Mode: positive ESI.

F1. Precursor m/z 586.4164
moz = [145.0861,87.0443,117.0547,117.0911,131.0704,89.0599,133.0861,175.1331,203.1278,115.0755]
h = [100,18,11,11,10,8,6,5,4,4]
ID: C28H60NO11+; most likely C28H56O11 as [M+NH4]+. No structure assigned. Retention 9.7 min.
Annotated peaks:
  m/z 203.1278 C10H19O4+
  m/z 175.1331 C9H19O3+
  m/z 145.0861 C7H13O3+
  m/z 131.0704 C6H11O3+
  m/z 117.0911 C6H13O2+
  m/z 117.0547 C5H9O3+
  m/z 89.0599 C4H9O2+
  m/z 87.0443 C4H7O2+

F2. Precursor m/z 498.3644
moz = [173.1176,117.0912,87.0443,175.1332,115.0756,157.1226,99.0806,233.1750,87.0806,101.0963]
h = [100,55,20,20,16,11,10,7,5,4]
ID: Best ion formula, uncertain: C24H52NO9+. The call may need more than this one scan. Retention 9.9 min.
Annotated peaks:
  m/z 233.1750 C12H25O4+
  m/z 175.1332 C9H19O3+
  m/z 173.1176 C9H17O3+
  m/z 157.1226 C9H17O2+
  m/z 117.0912 C6H13O2+
  m/z 115.0756 C6H11O2+
  m/z 99.0806 C6H11O+
  m/z 87.0806 C5H11O+
  m/z 87.0443 C4H7O2+

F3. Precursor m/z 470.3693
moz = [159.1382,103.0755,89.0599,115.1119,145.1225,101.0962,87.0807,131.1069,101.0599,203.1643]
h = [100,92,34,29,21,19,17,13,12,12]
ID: C23H52NO8+; most likely C23H48O8 as [M+NH4]+. No structure assigned. Retention 9.4 min.
Annotated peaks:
  m/z 203.1643 C11H23O3+
  m/z 159.1382 C9H19O2+
  m/z 145.1225 C8H17O2+
  m/z 131.1069 C7H15O2+
  m/z 115.1119 C7H15O+
  m/z 103.0755 C5H11O2+
  m/z 101.0962 C6H13O+
  m/z 101.0599 C5H9O2+
  m/z 89.0599 C4H9O2+
  m/z 87.0807 C5H11O+

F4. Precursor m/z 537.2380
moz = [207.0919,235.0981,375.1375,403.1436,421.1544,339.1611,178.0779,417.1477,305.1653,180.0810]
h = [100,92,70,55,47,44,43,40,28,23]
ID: Ranked ion formulas (unconfirmed): C25H37N4O7S+, score 0.18. Retention 9.4 min.

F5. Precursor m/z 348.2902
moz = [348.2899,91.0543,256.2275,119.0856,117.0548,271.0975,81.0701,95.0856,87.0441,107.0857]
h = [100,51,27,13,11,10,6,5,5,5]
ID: C22H38NO2+; most likely C22H38NO2 as [M]+. No structure assigned. Retention 9.7 min.
Structure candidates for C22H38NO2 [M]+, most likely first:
  C[N+](C)(CCCCCCCCCCCCC(=O)O)Cc1ccccc1 (in silico), p=0.22
  other, p=0.78
Annotated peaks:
  m/z 348.2899 precursor
  m/z 256.2275 C15H30NO2+ (loss of C7H8)
  m/z 119.0856 C9H11+
  m/z 107.0857 C8H11+
  m/z 95.0856 C7H11+
  m/z 91.0543 C7H7+
  m/z 87.0441 C4H7O2+
  m/z 81.0701 C6H9+

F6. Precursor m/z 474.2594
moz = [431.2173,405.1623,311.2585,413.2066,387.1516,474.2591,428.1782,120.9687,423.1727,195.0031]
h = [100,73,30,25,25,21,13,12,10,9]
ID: C21H42NNaO7P+; most likely C21H42NO7P as [M+Na]+. No structure assigned. Retention 9.8 min.
Annotated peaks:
  m/z 474.2591 precursor
  m/z 431.2173 C19H37NaO7P+ (loss of C2H5N)
  m/z 413.2066 C19H35NaO6P+ (loss of C2H7NO)
  m/z 311.2585 C19H35O3+
  m/z 195.0031 C3H9NaO6P+
  m/z 120.9687 C2H2O4P+

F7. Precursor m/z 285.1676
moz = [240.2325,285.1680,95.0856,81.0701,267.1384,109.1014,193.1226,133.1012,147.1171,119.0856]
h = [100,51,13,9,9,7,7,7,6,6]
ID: Ion formula C13H26NaO5+; adduct and structure open. This ion alone may not settle the call. Retention 9.4 min.

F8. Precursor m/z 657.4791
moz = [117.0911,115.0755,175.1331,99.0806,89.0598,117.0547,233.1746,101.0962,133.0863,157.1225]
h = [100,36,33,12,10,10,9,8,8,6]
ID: Likely PPG (11), CC(O)COC(C)COC(C)COC(C)COC(C)COC(C)COC(C)COC(C)COC(C)COC(C)COC(C)CO (C33H68O12, [M+H]+). Class: Organooxygen compounds. Retention 9.6 min.
Structure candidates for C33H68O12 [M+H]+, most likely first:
  PPG (11), CC(O)COC(C)COC(C)COC(C)COC(C)COC(C)COC(C)COC(C)COC(C)COC(C)COC(C)CO, p=0.87
  other, p=0.13
Annotated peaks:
  m/z 233.1746 C12H25O4+
  m/z 175.1331 C9H19O3+
  m/z 157.1225 C9H17O2+
  m/z 117.0911 C6H13O2+
  m/z 117.0547 C5H9O3+
  m/z 115.0755 C6H11O2+
  m/z 101.0962 C6H13O+
  m/z 99.0806 C6H11O+
  m/z 89.0598 C4H9O2+ from *COC(C)CO

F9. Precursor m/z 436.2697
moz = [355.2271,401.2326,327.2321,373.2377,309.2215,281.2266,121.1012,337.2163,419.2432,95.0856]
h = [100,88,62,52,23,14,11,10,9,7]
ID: Tentatively CC(C)C1=CC23CCC4C(C)(C(=O)O)CCCC4(C)C2CC1C(C(=O)O)C3C(=O)O or a related isomer (C24H34O6, [M+NH4]+). Retention 9.5 min.
Structure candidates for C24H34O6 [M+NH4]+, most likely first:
  CC(C)C1=CC23CCC4C(C)(C(=O)O)CCCC4(C)C2CC1C(C(=O)O)C3C(=O)O, p=0.36
  CC(C)C1=CC23CCC4C(C)(C(=O)O)CCCC4(C)C2CC1C(OC=O)C3C(=O)O, p=0.06
  CC(C)C12C=C3C(CC4C(C)(C(=O)O)CCCC4(C)C3CC1)C(C(=O)O)C2C(=O)O, p=0.04
  other, p=0.54
Annotated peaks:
  m/z 419.2432 C24H35O6+ (loss of NH3)
  m/z 401.2326 C24H33O5+ (loss of H2O + NH3)
  m/z 373.2377 C23H33O4+ (loss of CH5NO2)
  m/z 355.2271 C23H31O3+ (loss of CH7NO3)
  m/z 337.2163 C23H29O2+ (loss of CH9NO4)
  m/z 327.2321 C22H31O2+
  m/z 309.2215 C22H29O+
  m/z 281.2266 C21H29+
  m/z 121.1012 C9H13+
  m/z 95.0856 C7H11+

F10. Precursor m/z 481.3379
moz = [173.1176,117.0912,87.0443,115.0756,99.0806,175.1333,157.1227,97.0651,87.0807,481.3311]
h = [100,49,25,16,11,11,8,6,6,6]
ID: Ranked ion formulas (unconfirmed): C24H49O9+, score 0.86. Top candidate: [M+H]+ of C24H48O9. Assuming C24H49O9+: fragments: 175.1333 C9H19O3+, 173.1176 C9H17O3+, 157.1227 C9H17O2+, 117.0912 C6H13O2+, 115.0756 C6H11O2+, 99.0806 C6H11O+, 97.0651 C6H9O+, 87.0807 C5H11O+, 87.0443 C4H7O2+. Retention 9.9 min.

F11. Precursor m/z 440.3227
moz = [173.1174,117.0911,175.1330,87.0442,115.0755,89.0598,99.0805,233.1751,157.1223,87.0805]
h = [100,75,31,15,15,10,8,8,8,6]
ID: Best ion formula, uncertain: C21H46NO8+. The call may need more than this one scan. Retention 9.5 min.
Annotated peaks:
  m/z 233.1751 C12H25O4+
  m/z 175.1330 C9H19O3+
  m/z 173.1174 C9H17O3+
  m/z 157.1223 C9H17O2+
  m/z 117.0911 C6H13O2+
  m/z 115.0755 C6H11O2+
  m/z 99.0805 C6H11O+
  m/z 89.0598 C4H9O2+
  m/z 87.0805 C5H11O+
  m/z 87.0442 C4H7O2+

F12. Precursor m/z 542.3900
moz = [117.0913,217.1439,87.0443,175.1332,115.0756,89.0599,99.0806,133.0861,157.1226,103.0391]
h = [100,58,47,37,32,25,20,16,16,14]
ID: Ranked ion formulas (unconfirmed): C26H56NO10+, score 0.54. Top candidate: [M+NH4]+ of C26H52O10. Assuming C26H56NO10+: fragment formulas: 217.1439 C11H21O4+, 175.1332 C9H19O3+, 157.1226 C9H17O2+, 117.0913 C6H13O2+, 115.0756 C6H11O2+, 103.0391 C4H7O3+, 99.0806 C6H11O+, 89.0599 C4H9O2+, 87.0443 C4H7O2+. Retention 9.9 min.

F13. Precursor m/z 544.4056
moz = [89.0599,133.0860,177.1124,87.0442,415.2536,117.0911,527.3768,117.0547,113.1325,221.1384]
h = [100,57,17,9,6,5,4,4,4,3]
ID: [M+NH4]+ of C26H54O10; best candidate, uncertain: CCCCCCCCOCCOCCOCCOCCOCCOCCOCCOCCOCCO. Class: Organooxygen compounds. Retention 9.6 min.
Structure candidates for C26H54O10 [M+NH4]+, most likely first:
  CCCCCCCCOCCOCCOCCOCCOCCOCCOCCOCCOCCO, p=0.64
  CCCCC(CC)COCCOCCOCCOCCOCCOCCOCCOCCOCCO, p=0.04
  other, p=0.32
Annotated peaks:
  m/z 415.2536 C18H39O10+
  m/z 177.1124 C8H17O4+
  m/z 117.0911 C6H13O2+
  m/z 89.0599 C4H9O2+
  m/z 87.0442 C4H7O2+

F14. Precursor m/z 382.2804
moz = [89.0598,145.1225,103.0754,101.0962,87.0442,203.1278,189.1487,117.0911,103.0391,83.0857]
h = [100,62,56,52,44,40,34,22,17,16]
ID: Best ion formula, uncertain: C18H40NO7+. Retention 9.8 min.
Annotated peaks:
  m/z 203.1278 C10H19O4+
  m/z 189.1487 C10H21O3+
  m/z 145.1225 C8H17O2+
  m/z 117.0911 C6H13O2+
  m/z 103.0754 C5H11O2+
  m/z 103.0391 C4H7O3+
  m/z 101.0962 C6H13O+
  m/z 89.0598 C4H9O2+
  m/z 87.0442 C4H7O2+
  m/z 83.0857 C6H11+

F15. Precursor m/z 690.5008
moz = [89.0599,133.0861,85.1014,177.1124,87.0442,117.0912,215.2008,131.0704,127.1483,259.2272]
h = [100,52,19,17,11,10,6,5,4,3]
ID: [M+NH4]+ of C33H68O13; best candidate, uncertain: CCCCCCCCCOCCOCCOCCOCCOCCOCCOCCOCCOCCOCCOCCOCCO. Retention 9.9 min.
Structure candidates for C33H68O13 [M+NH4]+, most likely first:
  CCCCCCCCCOCCOCCOCCOCCOCCOCCOCCOCCOCCOCCOCCOCCO, p=0.52
  other, p=0.48
Annotated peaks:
  m/z 215.2008 C13H27O2+
  m/z 177.1124 C8H17O4+
  m/z 131.0704 C6H11O3+
  m/z 117.0912 C6H13O2+
  m/z 89.0599 C4H9O2+
  m/z 87.0442 C4H7O2+
  m/z 85.1014 C6H13+

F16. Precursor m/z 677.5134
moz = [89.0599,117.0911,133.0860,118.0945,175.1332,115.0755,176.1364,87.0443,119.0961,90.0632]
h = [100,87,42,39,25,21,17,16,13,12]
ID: Ranked ion formulas (unconfirmed): C37H74O8P+, score 0.30. By mass alone: 117.0911 C6H13O2+, 115.0755 C6H11O2+, 89.0599 C4H9O2+, 87.0443 C4H7O2+. Often a marker: 89.0599 (polyethylene glycol unit); isomers are possible. Retention 9.6 min.

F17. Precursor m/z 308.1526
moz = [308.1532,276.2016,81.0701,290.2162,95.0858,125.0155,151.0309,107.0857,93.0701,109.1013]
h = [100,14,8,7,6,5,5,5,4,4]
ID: By mass alone: 109.1013 C8H13+, 107.0857 C8H11+, 95.0858 C7H11+, 93.0701 C7H9+, 81.0701 C6H9+. Retention 9.7 min.

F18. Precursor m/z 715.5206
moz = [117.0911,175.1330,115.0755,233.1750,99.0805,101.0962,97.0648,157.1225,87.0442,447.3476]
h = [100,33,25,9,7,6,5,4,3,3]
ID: [M+H]+ of C36H74O13; best candidate, uncertain: PPG (12), CC(O)COC(C)COC(C)COC(C)COC(C)COC(C)COC(C)COC(C)COC(C)COC(C)COC(C)COC(C)CO. Retention 9.8 min.
Structure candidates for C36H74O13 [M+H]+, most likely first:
  PPG (12), CC(O)COC(C)COC(C)COC(C)COC(C)COC(C)COC(C)COC(C)COC(C)COC(C)COC(C)COC(C)CO, p=0.69
  other, p=0.31
Annotated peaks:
  m/z 233.1750 C12H25O4+
  m/z 175.1330 C9H19O3+
  m/z 117.0911 C6H13O2+
  m/z 115.0755 C6H11O2+
  m/z 101.0962 C6H13O+
  m/z 99.0805 C6H11O+
  m/z 97.0648 C6H9O+

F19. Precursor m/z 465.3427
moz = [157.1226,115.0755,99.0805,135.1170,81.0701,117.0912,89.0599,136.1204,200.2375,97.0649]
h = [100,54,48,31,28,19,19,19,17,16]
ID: Best ion formula, uncertain: C24H49O8+. Retention 9.7 min.
Annotated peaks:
  m/z 157.1226 C9H17O2+
  m/z 135.1170 C10H15+
  m/z 117.0912 C6H13O2+
  m/z 115.0755 C6H11O2+
  m/z 99.0805 C6H11O+
  m/z 97.0649 C6H9O+
  m/z 89.0599 C4H9O2+
  m/z 81.0701 C6H9+

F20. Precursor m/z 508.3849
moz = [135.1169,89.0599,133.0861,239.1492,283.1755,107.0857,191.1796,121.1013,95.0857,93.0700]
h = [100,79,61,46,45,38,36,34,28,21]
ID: C26H54NO8+; most likely C26H50O8 as [M+NH4]+. No structure assigned. Retention 9.7 min.
Annotated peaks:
  m/z 283.1755 C12H27O7+
  m/z 239.1492 C10H23O6+
  m/z 191.1796 C14H23+
  m/z 135.1169 C10H15+
  m/z 121.1013 C9H13+
  m/z 107.0857 C8H11+
  m/z 95.0857 C7H11+
  m/z 93.0700 C7H9+
  m/z 89.0599 C4H9O2+

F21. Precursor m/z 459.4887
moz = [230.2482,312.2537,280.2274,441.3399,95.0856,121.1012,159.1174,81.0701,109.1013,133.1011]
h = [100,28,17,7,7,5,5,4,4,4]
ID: Possibly a dimer of the ion at 230.2482. By mass alone: 121.1012 C9H13+, 95.0856 C7H11+. Retention 9.8 min.

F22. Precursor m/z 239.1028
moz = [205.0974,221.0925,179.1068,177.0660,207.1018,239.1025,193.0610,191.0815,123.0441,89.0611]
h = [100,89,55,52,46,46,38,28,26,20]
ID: C11H15N2O4+; most likely C11H14N2O4 as [M+H]+. No structure assigned. Retention 9.5 min.
Annotated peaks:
  m/z 239.1025 precursor
  m/z 221.0925 C11H13N2O3+ (loss of H2O)
  m/z 193.0610 C9H9N2O3+ (loss of C2H6O)
  m/z 191.0815 C10H11N2O2+ (loss of CH4O2)
  m/z 177.0660 C9H9N2O2+ (loss of C2H6O2)
  m/z 123.0441 C7H7O2+

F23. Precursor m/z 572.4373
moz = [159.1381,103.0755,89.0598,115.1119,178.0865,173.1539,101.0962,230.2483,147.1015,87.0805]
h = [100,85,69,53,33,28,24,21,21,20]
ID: Best ion formula, uncertain: C28H62NO10+. Retention 9.8 min.
Annotated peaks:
  m/z 230.2483 C14H32NO+
  m/z 178.0865 C10H12NO2+
  m/z 173.1539 C10H21O2+
  m/z 159.1381 C9H19O2+
  m/z 147.1015 C7H15O3+
  m/z 115.1119 C7H15O+
  m/z 103.0755 C5H11O2+
  m/z 101.0962 C6H13O+
  m/z 89.0598 C4H9O2+
  m/z 87.0805 C5H11O+

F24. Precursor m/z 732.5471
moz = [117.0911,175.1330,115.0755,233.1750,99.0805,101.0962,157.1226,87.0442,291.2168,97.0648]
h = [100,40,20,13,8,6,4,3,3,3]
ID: Likely PPG (12), CC(O)COC(C)COC(C)COC(C)COC(C)COC(C)COC(C)COC(C)COC(C)COC(C)COC(C)COC(C)CO (C36H74O13, [M+NH4]+). Retention 9.8 min.
Structure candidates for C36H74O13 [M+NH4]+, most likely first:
  PPG (12), CC(O)COC(C)COC(C)COC(C)COC(C)COC(C)COC(C)COC(C)COC(C)COC(C)COC(C)COC(C)CO, p=0.89
  other, p=0.11
Annotated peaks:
  m/z 233.1750 C12H25O4+
  m/z 175.1330 C9H19O3+
  m/z 117.0911 C6H13O2+
  m/z 115.0755 C6H11O2+
  m/z 101.0962 C6H13O+
  m/z 99.0805 C6H11O+

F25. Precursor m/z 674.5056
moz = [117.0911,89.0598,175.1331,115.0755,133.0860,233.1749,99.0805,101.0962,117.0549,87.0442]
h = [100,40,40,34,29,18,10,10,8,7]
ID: [M+NH4]+ of C33H68O12; best candidate, uncertain: PPG (11), CC(O)COC(C)COC(C)COC(C)COC(C)COC(C)COC(C)COC(C)COC(C)COC(C)COC(C)CO. Retention 9.7 min.
Structure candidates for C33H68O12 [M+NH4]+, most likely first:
  PPG (11), CC(O)COC(C)COC(C)COC(C)COC(C)COC(C)COC(C)COC(C)COC(C)COC(C)COC(C)CO, p=0.68
  other, p=0.32
Annotated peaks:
  m/z 233.1749 C12H25O4+
  m/z 175.1331 C9H19O3+
  m/z 117.0911 C6H13O2+
  m/z 117.0549 C5H9O3+
  m/z 115.0755 C6H11O2+
  m/z 101.0962 C6H13O+
  m/z 99.0805 C6H11O+
  m/z 89.0598 C4H9O2+
  m/z 87.0442 C4H7O2+

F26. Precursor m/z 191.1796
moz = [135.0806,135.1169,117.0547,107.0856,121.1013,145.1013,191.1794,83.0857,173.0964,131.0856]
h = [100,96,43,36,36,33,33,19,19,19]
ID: Ion formula C14H23+; adduct and structure open. Retention 9.5 min.
Annotated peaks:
  m/z 191.1794 precursor
  m/z 135.1169 C10H15+ (loss of C4H8)
  m/z 121.1013 C9H13+ (loss of C5H10)
  m/z 107.0856 C8H11+ (loss of C6H12)
  m/z 83.0857 C6H11+

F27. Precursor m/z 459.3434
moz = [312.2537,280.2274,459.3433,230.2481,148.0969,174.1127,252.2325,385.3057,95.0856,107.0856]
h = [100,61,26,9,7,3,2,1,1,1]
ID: Best ion formula, uncertain: C24H47N2O6+. Retention 9.8 min.
Annotated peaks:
  m/z 459.3433 precursor
  m/z 312.2537 C18H34NO3+
  m/z 280.2274 C17H30NO2+
  m/z 230.2481 C14H32NO+
  m/z 148.0969 C6H14NO3+

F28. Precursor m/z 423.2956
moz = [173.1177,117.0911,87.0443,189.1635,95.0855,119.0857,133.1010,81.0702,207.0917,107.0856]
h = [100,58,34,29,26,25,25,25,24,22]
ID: Ranked ion formulas (unconfirmed): C21H43O8+, score 0.85. Top candidate: [M+H]+ of C21H42O8. Assuming C21H43O8+: peaks explained: 189.1635 C14H21+, 173.1177 C9H17O3+, 119.0857 C9H11+, 117.0911 C6H13O2+, 107.0856 C8H11+, 95.0855 C7H11+, 87.0443 C4H7O2+, 81.0702 C6H9+. Retention 9.6 min.

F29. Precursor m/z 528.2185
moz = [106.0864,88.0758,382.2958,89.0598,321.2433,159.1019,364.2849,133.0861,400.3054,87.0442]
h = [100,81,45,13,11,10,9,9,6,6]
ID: By mass alone: 159.1019 C8H15O3+, 106.0864 C4H12NO2+, 89.0598 C4H9O2+, 88.0758 C4H10NO+, 87.0442 C4H7O2+. Retention 9.6 min.

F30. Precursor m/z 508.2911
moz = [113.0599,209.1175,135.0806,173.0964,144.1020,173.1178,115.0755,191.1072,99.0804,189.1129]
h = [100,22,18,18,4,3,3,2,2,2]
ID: Best ion formula, uncertain: C27H42NO8+. Retention 9.4 min.
Annotated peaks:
  m/z 209.1175 C12H17O3+
  m/z 173.0964 C12H13O+
  m/z 144.1020 C7H14NO2+
  m/z 135.0806 C9H11O+
  m/z 113.0599 C6H9O2+

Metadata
Source given for the study: environmental samples
Mass spectrometer: Q Exactive
Sample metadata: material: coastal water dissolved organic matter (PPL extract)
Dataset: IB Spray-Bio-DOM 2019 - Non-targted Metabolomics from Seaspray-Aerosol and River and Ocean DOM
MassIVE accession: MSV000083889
